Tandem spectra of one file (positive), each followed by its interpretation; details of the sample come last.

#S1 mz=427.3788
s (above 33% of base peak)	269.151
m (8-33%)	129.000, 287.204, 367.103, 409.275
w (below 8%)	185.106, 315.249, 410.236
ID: Ion formula C26H51O4+; adduct and structure open. A better scan would help confirm this. Some main peaks are unassigned, so the spectrum may be mixed. Retention time: 86.9 min.

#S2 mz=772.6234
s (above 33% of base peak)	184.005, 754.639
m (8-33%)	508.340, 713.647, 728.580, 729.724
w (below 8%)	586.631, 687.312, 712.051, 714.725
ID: Tentative composition C44H87NO7P+. Retention time: 86.9 min.

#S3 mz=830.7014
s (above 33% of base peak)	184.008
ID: Tentative composition C48H97NO7P+. Retention time: 87.1 min.

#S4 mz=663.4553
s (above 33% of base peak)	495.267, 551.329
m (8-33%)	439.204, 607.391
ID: [M+H]+ of C42H63O4P, probably Tris(2,4-di-tert-butylphenyl)phosphate, CC(C)(C)c1ccc(OP(=O)(Oc2ccc(C(C)(C)C)cc2C(C)(C)C)Oc2ccc(C(C)(C)C)cc2C(C)(C)C)c(C(C)(C)C)c1. Class: Organic phosphoric acids and derivatives. Estimated probability 0.80. Retention time: 87.2 min.
Structure candidates for C42H63O4P [M+H]+, most likely first: Tris(2,4-di-tert-butylphenyl)phosphate, CC(C)(C)c1ccc(OP(=O)(Oc2ccc(C(C)(C)C)cc2C(C)(C)C)Oc2ccc(C(C)(C)C)cc2C(C)(C)C)c(C(C)(C)C)c1: 0.80; tris(3,5-ditert-butylphenyl) phosphate, CC(C)(C)c1cc(OP(=O)(Oc2cc(C(C)(C)C)cc(C(C)(C)C)c2)Oc2cc(C(C)(C)C)cc(C(C)(C)C)c2)cc(C(C)(C)C)c1: 0.04; something else: 0.16
Assigned peaks: m/z 607.391 C38H56O4P+ (loss of C4H8); m/z 551.329 C34H48O4P+; m/z 495.267 C30H40O4P+; m/z 439.204 C26H32O4P+

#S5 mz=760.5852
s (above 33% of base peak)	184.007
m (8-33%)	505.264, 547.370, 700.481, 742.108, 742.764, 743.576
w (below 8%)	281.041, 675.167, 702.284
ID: Tentatively the lipid PC 34:1 (C42H83NO8P, [M]+). Estimated probability 0.56. Retention time: 87.3 min.

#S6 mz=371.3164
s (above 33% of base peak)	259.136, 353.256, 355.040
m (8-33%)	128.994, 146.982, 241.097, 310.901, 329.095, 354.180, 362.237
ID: Ion formula C22H43O4+; adduct and structure open. A better scan would help confirm this. Some main peaks are unassigned, so the spectrum may be mixed. Retention time: 87.3 min.

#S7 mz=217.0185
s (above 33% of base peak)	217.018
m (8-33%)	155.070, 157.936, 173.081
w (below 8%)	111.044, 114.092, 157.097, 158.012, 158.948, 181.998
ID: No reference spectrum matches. No formula scored well. Fragments with one fitting formula: 111.044 C6H7O2+. Retention time: 87.6 min.

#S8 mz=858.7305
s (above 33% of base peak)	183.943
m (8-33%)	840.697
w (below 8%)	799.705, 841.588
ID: Tentative composition C50H101NO7P+. Another ion of the same compound would help confirm this. Some main peaks are unassigned, so the spectrum may be mixed. Retention time: 87.7 min.

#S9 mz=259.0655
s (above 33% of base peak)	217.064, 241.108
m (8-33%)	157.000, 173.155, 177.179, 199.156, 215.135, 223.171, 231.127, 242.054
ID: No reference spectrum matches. No formula scored well. Retention time: 87.9 min.

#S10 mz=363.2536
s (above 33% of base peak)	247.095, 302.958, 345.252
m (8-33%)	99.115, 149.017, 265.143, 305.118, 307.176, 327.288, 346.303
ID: Tentative composition C22H35O4+. Some main peaks are unassigned, so the spectrum may be mixed. Retention time: 88.6 min.

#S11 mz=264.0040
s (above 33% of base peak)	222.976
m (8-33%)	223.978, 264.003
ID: Likely inorganic or metal-containing ion. Estimated probability 0.80. Retention time: 88.6 min.

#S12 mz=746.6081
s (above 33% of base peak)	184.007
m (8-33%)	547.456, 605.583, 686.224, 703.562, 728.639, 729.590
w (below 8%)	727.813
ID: Tentative composition C42H85NO7P+. Retention time: 89.0 min.

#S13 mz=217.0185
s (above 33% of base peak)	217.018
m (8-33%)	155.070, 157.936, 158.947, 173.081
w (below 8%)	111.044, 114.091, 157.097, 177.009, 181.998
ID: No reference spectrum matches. No formula scored well. Fragments with one fitting formula: 111.044 C6H7O2+. Retention time: 89.1 min.

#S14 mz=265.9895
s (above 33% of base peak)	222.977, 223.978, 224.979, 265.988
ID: Likely inorganic or metal-containing ion. Estimated probability 0.80. Retention time: 89.1 min.

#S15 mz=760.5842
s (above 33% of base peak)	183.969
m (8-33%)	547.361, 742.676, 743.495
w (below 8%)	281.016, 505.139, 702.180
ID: Tentative composition C42H83NO8P+. A better scan would help confirm this. Some main peaks are unassigned, so the spectrum may be mixed. Retention time: 89.4 min.

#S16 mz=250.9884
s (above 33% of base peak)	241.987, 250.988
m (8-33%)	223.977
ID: Likely inorganic or metal-containing ion. Estimated probability 0.80. Retention time: 90.0 min.

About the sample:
Sample origin: Homo sapiens
MS platform: LTQ Orbitrap Velos
Time: 12 h
Extract: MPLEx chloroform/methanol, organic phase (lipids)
Treatment: mock infection
Material: cultured lung cells, lipid extract
Method: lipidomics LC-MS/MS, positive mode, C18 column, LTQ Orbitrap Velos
Strain: Calu-3
Dataset: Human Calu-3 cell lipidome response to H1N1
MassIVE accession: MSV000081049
